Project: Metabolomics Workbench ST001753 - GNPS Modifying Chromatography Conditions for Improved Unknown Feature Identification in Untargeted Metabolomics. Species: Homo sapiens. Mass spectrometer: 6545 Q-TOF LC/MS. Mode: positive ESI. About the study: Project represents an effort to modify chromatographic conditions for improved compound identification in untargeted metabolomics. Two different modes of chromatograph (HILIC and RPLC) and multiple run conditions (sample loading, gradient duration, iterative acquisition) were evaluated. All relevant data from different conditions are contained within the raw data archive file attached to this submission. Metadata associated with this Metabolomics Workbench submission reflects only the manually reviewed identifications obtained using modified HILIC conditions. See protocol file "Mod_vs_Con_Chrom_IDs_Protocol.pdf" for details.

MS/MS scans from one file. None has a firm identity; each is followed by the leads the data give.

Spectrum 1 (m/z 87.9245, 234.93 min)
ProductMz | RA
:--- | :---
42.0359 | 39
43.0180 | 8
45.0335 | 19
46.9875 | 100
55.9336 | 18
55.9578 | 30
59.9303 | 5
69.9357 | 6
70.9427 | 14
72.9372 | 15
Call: Likely inorganic or metal-containing ion.

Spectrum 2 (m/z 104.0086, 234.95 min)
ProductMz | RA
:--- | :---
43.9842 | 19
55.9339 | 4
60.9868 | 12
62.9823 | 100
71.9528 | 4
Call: Likely inorganic or metal-containing ion.

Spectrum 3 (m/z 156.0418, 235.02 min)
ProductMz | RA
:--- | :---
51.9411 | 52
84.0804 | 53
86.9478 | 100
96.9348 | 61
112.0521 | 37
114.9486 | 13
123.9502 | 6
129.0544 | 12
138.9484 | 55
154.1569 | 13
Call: Losses from the precursor: CO2 to 112.0521.
